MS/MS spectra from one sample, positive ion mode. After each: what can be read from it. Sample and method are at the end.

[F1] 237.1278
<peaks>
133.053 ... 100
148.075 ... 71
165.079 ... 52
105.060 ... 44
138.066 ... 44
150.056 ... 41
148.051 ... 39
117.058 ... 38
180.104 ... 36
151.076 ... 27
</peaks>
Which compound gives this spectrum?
Ion formula probably C17H17O+. This ion alone may not settle the call. Some main peaks are unassigned, so the spectrum may be mixed. Eluted at 168 s.

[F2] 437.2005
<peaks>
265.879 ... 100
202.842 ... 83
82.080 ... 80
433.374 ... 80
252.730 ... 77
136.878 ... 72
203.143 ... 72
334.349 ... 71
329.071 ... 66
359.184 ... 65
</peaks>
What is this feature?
Ion formula probably C24H31ClN2NaO2+. This ion alone may not settle the call. Some main peaks are unassigned, so the spectrum may be mixed. Eluted at 309 s.

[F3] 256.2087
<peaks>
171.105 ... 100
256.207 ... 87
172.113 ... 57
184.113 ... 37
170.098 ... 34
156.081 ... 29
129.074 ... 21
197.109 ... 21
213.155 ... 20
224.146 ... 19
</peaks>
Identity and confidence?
Ion formula probably C18H26N+. A better scan would help confirm this. Eluted at 346 s.
Peak assignments: 256.207 C18H26N+ (precursor) | 184.113 C13H14N+ | 172.113 C12H14N+ | 170.098 C12H12N+ | 156.081 C11H10N+

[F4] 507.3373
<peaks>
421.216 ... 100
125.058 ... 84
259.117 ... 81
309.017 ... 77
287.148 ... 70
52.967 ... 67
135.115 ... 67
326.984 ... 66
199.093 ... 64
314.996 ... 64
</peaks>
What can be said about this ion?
Ion formula probably C29H47O7+. A better scan would help confirm this. Eluted at 372 s.

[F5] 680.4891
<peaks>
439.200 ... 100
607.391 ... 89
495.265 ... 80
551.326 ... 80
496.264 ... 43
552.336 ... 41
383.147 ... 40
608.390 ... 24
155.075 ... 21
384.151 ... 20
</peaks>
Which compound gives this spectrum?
Ion formula probably C42H67NO4P+. This ion alone may not settle the call. Eluted at 395 s.
Peak assignments: 608.390 C37H55NO4P+ | 607.391 C38H56O4P+ | 551.326 C34H48O4P+ | 496.264 C29H39NO4P+ | 495.265 C30H40O4P+ | 439.200 C26H32O4P+

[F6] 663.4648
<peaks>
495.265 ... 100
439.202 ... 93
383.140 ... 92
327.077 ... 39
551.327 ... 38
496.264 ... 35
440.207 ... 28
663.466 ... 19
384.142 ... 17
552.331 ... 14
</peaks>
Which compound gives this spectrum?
Likely Tris(2,4-di-tert-butylphenyl)phosphate, CC(C)(C)c1ccc(OP(=O)(Oc2ccc(C(C)(C)C)cc2C(C)(C)C)Oc2ccc(C(C)(C)C)cc2C(C)(C)C)c(C(C)(C)C)c1 or a close isomer (C42H63O4P, [M+H]+). Eluted at 396 s.
Candidates for C42H63O4P [M+H]+, with the chance of each: Tris(2,4-di-tert-butylphenyl)phosphate, CC(C)(C)c1ccc(OP(=O)(Oc2ccc(C(C)(C)C)cc2C(C)(C)C)Oc2ccc(C(C)(C)C)cc2C(C)(C)C)c(C(C)(C)C)c1, p=0.41 | not listed, p=0.59
Peak assignments: 551.327 C34H48O4P+ | 495.265 C30H40O4P+ | 439.202 C26H32O4P+ | 383.140 C22H24O4P+

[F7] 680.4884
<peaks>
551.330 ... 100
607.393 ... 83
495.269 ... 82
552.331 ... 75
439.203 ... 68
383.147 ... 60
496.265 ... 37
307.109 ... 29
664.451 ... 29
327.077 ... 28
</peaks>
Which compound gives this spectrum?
Ion formula probably C42H67NO4P+. This ion alone may not settle the call. Eluted at 396 s.
Peak assignments: 664.451 C41H63NO4P+ | 607.393 C38H56O4P+ | 551.330 C34H48O4P+ | 496.265 C29H39NO4P+ | 495.269 C30H40O4P+ | 439.203 C26H32O4P+

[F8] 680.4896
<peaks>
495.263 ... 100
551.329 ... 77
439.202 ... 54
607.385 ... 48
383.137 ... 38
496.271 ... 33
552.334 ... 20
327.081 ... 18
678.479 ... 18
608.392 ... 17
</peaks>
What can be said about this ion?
Tentatively Tris(2,4-di-tert-butylphenyl)phosphate, CC(C)(C)c1ccc(OP(=O)(Oc2ccc(C(C)(C)C)cc2C(C)(C)C)Oc2ccc(C(C)(C)C)cc2C(C)(C)C)c(C(C)(C)C)c1 (C42H63O4P, [M+NH4]+). Eluted at 413 s.
Candidates for C42H63O4P [M+NH4]+, with the chance of each: Tris(2,4-di-tert-butylphenyl)phosphate, CC(C)(C)c1ccc(OP(=O)(Oc2ccc(C(C)(C)C)cc2C(C)(C)C)Oc2ccc(C(C)(C)C)cc2C(C)(C)C)c(C(C)(C)C)c1, p=0.58 | not listed, p=0.42
Peak assignments: 607.385 C38H56O4P+ | 551.329 C34H48O4P+ | 495.263 C30H40O4P+ | 439.202 C26H32O4P+ | 383.137 C22H24O4P+

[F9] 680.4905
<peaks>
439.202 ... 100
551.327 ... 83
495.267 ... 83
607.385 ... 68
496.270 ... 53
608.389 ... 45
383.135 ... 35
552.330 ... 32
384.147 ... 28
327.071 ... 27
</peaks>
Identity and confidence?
Ion formula probably C42H67NO4P+. Eluted at 416 s.
Peak assignments: 608.389 C37H55NO4P+ | 607.385 C38H56O4P+ | 551.327 C34H48O4P+ | 495.267 C30H40O4P+ | 439.202 C26H32O4P+

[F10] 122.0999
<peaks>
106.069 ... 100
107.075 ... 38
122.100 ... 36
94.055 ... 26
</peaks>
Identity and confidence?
Ion formula probably C5H16NS+. Eluted at 456 s.
Candidates for C5H15NS [M+H]+, with the chance of each: CN(C)S(C)(C)C, p=0.43 | not listed, p=0.57
Peak assignments: 122.100 C5H16NS+ (precursor) | 106.069 C4H12NS+

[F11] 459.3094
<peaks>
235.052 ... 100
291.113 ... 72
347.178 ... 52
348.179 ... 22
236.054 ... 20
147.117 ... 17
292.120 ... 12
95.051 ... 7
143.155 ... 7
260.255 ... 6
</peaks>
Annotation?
Ion formula probably C28H44O3P+. Eluted at 483 s.
Candidates for C28H43O3P [M+H]+, with the chance of each: bis(2,4-ditert-butylphenyl) hydrogen phosphite, CC(C)(C)c1ccc(OP(O)Oc2ccc(C(C)(C)C)cc2C(C)(C)C)c(C(C)(C)C)c1, p=0.30 | bis(2,6-ditert-butylphenyl) hydrogen phosphite, CC(C)(C)c1cccc(C(C)(C)C)c1OP(O)Oc1c(C(C)(C)C)cccc1C(C)(C)C, p=0.06 | bis(3,4-ditert-butylphenyl) hydrogen phosphite, CC(C)(C)c1ccc(OP(O)Oc2ccc(C(C)(C)C)c(C(C)(C)C)c2)cc1C(C)(C)C, p=0.04 | bis(4-tert-butylphenyl) 2-ethylhexyl phosphite, CCCCC(CC)COP(Oc1ccc(C(C)(C)C)cc1)Oc1ccc(C(C)(C)C)cc1, p=0.03 | not listed, p=0.57
Peak assignments: 347.178 C20H28O3P+ | 291.113 C16H20O3P+ | 147.117 C11H15+

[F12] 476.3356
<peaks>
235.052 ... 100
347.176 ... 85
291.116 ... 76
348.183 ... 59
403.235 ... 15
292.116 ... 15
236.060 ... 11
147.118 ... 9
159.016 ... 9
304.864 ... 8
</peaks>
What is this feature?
C28H47NO3P+; most likely C28H43O3P as [M+NH4]+. No structure assigned. Eluted at 483 s.
Candidates for C28H43O3P [M+NH4]+, with the chance of each: bis(2,4-ditert-butylphenyl) hydrogen phosphite, CC(C)(C)c1ccc(OP(O)Oc2ccc(C(C)(C)C)cc2C(C)(C)C)c(C(C)(C)C)c1, p=0.41 | not listed, p=0.59
Peak assignments: 403.235 C24H36O3P+ | 347.176 C20H28O3P+ | 291.116 C16H20O3P+ | 147.118 C11H15+

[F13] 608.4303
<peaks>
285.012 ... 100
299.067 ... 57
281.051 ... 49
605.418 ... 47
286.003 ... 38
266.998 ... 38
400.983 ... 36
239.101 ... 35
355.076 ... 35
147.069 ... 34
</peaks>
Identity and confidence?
Reads as siloxane background ion. A better scan would help confirm this. Eluted at 516 s.

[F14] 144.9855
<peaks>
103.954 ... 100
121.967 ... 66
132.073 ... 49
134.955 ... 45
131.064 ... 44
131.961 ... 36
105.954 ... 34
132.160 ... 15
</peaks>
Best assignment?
Reads as inorganic or metal-containing ion. A better scan would help confirm this. Eluted at 529 s.

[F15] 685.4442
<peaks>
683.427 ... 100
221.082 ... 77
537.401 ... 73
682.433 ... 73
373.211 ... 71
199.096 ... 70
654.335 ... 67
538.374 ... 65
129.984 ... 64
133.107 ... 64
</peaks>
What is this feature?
Ion formula probably C42H63NaO4P+. This ion alone may not settle the call. Eluted at 533 s.

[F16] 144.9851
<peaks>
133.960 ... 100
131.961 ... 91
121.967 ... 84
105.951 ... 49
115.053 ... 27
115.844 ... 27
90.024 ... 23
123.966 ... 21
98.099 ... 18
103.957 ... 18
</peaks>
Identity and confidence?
Reads as inorganic or metal-containing ion. Eluted at 535 s.

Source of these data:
Acquired on: maXis
Run type: standard
Extract: methanol
Dose: 10 µM
Dataset: NIH Pharmacologically Active Library
MassIVE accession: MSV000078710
